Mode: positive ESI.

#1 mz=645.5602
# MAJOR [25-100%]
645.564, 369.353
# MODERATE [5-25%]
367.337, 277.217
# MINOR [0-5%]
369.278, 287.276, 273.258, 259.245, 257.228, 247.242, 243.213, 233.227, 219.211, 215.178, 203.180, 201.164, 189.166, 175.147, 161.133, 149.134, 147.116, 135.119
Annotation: Tentatively the lipid CE 18:4 (C45H72O2, [M+H]+). Confidence 0.60. Eluted at 540 s.
Peaks: 277.217 = C18H29O2+; 367.337 = C27H43+; 369.353 = C27H45+; 645.564 = precursor

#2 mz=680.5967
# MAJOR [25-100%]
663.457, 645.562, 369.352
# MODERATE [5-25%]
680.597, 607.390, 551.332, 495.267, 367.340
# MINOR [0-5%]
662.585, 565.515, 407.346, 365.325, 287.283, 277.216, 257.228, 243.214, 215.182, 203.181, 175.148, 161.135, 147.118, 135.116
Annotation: [M+NH4]+ of C45H74O3; a weak lead is CCCc1oc(CCCCCCCCC(=O)OC2CCC3(C)C(=CCC4C3CCC3(C)C(C(C)CCCC(C)C)CCC43)C2)c(C)c1C or something close to it. This scan alone may not settle the call. Confidence 0.51. Eluted at 540 s.
Peaks: 277.216 = C18H29O2+; 369.352 = C27H45+; 645.562 = C45H73O2+ (loss of H2O + NH3); 680.597 = precursor

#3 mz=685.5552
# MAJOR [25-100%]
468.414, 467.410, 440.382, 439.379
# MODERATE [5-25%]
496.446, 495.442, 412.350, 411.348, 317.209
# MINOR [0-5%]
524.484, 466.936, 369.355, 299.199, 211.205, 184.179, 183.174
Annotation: The ion is C45H74NaO3+. Another ion of the same compound would help confirm this. Much of the strong signal is not assigned to this ion. Eluted at 541 s.

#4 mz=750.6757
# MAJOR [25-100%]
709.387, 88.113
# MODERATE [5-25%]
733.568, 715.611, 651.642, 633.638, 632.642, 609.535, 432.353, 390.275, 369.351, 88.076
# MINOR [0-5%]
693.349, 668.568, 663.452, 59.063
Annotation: Fragments with one fitting formula: 88.113 C5H14N+, 88.076 C4H10NO+. Eluted at 541 s.

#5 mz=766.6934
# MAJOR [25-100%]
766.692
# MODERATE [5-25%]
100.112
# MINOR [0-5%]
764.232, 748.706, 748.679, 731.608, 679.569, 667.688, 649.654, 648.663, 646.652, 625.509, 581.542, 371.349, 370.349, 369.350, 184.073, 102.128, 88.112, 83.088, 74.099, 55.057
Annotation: Ion formula probably C47H92NO6+. The call may need more than this one scan. Confidence 0.51. Eluted at 543 s.
Peaks: 184.073 = C9H12O4+•; 370.349 = C26H44N+; 646.652 = C43H84NO2+; 766.692 = precursor

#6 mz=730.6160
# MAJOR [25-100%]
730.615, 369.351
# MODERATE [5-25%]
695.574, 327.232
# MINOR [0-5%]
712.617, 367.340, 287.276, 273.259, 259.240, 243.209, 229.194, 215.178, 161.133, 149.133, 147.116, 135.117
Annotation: Probably CE 22:6;O, C49H76O3, as [M+NH4]+. Confidence 0.85. Eluted at 545 s.
Peaks: 327.232 = C22H31O2+; 369.351 = C27H45+; 730.615 = precursor

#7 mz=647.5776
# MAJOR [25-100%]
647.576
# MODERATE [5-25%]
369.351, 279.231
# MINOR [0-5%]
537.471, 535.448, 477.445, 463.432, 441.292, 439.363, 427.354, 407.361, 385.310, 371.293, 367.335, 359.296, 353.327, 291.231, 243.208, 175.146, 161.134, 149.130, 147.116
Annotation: Tentatively the lipid CE 18:3 (C45H74O2, [M+H]+). Confidence 0.51. Eluted at 548 s.
Peaks: 147.116 = C11H15+; 279.231 = C18H31O2+; 359.296 = C24H39O2+; 367.335 = C27H43+; 369.351 = C27H45+; 477.445 = C35H57+; 537.471 = C37H61O2+; 647.576 = precursor

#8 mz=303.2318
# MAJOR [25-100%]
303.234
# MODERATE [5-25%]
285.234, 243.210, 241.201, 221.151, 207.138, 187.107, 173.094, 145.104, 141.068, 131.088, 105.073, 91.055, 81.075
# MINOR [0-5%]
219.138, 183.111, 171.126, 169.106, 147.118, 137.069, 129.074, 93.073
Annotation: The ion is C20H31O2+. Eluted at 550 s.

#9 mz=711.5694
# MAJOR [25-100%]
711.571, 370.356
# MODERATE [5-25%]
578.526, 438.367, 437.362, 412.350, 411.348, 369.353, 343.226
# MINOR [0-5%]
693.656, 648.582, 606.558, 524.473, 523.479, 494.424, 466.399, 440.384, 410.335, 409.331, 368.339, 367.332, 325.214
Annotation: The ion is C47H76NaO3+. Another ion of the same compound would help confirm this. Eluted at 551 s.

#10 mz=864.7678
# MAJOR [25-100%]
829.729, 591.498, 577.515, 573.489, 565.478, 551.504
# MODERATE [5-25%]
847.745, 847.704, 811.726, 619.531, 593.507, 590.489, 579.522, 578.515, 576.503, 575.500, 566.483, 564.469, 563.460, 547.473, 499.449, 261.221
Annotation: Ion C53H102NO7+, likely [M+NH4]+ of C53H98O7; structure open. Confidence 0.78. Eluted at 554 s.
Peaks: 261.221 = C18H29O+; 547.473 = C35H63O4+; 551.504 = C35H67O4+; 576.503 = C36H66NO4+; 578.515 = C36H68NO4+; 591.498 = C37H67O5+; 619.531 = C39H71O5+; 829.729 = C53H97O6+ (loss of H2O + NH3); 847.745 = C53H99O7+ (loss of NH3)

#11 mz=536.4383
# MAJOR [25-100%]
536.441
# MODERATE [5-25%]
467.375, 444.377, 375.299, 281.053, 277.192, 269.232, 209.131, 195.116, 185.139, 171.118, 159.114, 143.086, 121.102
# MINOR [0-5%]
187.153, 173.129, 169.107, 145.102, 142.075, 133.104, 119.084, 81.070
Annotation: Fragments with one fitting formula: 171.118 C13H15+, 145.102 C11H13+, 143.086 C11H11+, 121.102 C9H13+, 81.070 C6H9+. Eluted at 560 s.

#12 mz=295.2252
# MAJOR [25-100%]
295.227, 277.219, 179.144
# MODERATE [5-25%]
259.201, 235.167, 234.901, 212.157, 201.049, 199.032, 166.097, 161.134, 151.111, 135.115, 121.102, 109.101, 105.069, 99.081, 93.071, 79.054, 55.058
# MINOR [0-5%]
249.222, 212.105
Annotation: Ion C18H31O3+, likely [M+H]+ of C18H30O3; structure open. This scan alone may not settle the call. Confidence 0.71. Eluted at 563 s.
Peaks: 79.054 = C6H7+; 93.071 = C7H9+; 99.081 = C6H11O+; 109.101 = C8H13+; 121.102 = C9H13+; 179.144 = C12H19O+; 249.222 = C17H29O+ (loss of CH2O2); 277.219 = C18H29O2+ (loss of H2O); 295.227 = precursor

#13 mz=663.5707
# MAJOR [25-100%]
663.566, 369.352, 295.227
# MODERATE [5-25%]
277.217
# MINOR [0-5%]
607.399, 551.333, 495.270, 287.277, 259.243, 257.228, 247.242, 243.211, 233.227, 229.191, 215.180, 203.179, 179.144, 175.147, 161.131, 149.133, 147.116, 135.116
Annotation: Tentative formulas, best first: C45H75O3+ (score 0.63, explains 69%). The first would be C45H74O3 as [M+H]+. Assuming C45H75O3+: fragment formulas: 369.352 C27H45+, 295.227 C18H31O3+, 277.217 C18H29O2+. Eluted at 563 s.

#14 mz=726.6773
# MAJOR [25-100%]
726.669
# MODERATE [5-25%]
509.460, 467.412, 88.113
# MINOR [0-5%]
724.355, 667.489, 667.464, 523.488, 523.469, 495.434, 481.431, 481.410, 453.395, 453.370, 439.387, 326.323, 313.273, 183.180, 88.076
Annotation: Fragments with one fitting formula: 88.113 C5H14N+, 88.076 C4H10NO+. Eluted at 566 s.

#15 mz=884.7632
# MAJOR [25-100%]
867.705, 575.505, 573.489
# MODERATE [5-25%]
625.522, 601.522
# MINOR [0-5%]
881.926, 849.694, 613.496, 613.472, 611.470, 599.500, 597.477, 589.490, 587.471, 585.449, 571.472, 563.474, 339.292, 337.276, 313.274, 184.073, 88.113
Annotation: Ion formula probably C56H100NO6+. Eluted at 567 s.

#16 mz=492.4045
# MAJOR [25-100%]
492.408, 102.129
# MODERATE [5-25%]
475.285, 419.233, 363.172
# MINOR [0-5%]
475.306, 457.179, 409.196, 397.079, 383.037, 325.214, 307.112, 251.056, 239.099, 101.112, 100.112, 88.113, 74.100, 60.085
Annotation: Fragments with one fitting formula: 102.129 C6H16N+. Tentative formulas, best first: C30H54NO4+ (score 0.23, explains 33%). Eluted at 571 s.

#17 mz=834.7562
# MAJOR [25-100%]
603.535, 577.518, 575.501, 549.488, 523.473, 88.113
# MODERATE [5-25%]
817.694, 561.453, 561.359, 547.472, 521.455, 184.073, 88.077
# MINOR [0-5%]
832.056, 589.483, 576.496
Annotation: The ion is C52H100NO6+. Likely class: Glycerolipids. Confidence 0.92. Eluted at 571 s.
Peaks: 521.455 = C33H61O4+; 523.473 = C33H63O4+; 547.472 = C35H63O4+; 549.488 = C35H65O4+; 577.518 = C37H69O4+; 603.535 = C39H71O4+

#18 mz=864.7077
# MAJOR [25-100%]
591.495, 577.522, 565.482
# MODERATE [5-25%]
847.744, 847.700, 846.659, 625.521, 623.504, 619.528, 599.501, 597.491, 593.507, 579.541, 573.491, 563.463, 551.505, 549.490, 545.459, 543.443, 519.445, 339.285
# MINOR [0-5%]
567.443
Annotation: The ion is C55H94NO6+. Likely class: Glycerolipids. Confidence 0.98. Eluted at 572 s.
Peaks: 543.443 = C35H59O4+; 545.459 = C35H61O4+; 549.490 = C35H65O4+; 551.505 = C35H67O4+; 565.482 = C35H65O5+; 567.443 = C37H59O4+; 573.491 = C37H65O4+; 577.522 = C37H69O4+; 597.491 = C39H65O4+; 619.528 = C39H71O5+; 623.504 = C41H67O4+; 625.521 = C41H69O4+

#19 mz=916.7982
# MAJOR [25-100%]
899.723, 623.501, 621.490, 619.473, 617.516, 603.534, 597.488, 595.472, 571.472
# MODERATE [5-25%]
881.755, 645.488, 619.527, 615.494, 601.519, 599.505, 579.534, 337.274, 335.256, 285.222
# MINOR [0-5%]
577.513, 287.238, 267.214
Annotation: The ion is C57H106NO7+. Eluted at 574 s.

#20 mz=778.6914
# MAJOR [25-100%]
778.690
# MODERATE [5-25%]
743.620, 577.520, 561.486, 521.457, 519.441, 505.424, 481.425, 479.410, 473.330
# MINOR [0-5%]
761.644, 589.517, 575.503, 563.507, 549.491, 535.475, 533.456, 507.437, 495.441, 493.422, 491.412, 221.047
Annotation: The ion is C48H92NO6+. Confidence 1.00. Eluted at 581 s.
Peaks: 479.410 = C30H55O4+; 481.425 = C30H57O4+; 491.412 = C31H55O4+; 495.441 = C31H59O4+; 505.424 = C32H57O4+; 519.441 = C33H59O4+; 521.457 = C33H61O4+; 533.456 = C34H61O4+; 535.475 = C34H63O4+; 549.491 = C35H65O4+; 561.486 = C36H65O4+; 563.507 = C36H67O4+; 575.503 = C37H67O4+; 577.520 = C37H69O4+; 778.690 = precursor

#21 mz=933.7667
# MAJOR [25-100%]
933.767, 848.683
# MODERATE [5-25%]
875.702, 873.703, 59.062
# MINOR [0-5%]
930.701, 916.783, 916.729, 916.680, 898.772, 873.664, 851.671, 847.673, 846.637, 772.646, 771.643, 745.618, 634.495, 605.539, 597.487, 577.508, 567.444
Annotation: Ion formula probably C59H101N2O6+. Another ion of the same compound would help confirm this. Eluted at 582 s.

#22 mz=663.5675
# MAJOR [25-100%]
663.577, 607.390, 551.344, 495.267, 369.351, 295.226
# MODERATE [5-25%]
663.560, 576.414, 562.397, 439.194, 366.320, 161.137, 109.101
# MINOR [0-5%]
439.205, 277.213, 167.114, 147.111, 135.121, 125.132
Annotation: Ion formula probably C45H75O3+. Eluted at 584 s.

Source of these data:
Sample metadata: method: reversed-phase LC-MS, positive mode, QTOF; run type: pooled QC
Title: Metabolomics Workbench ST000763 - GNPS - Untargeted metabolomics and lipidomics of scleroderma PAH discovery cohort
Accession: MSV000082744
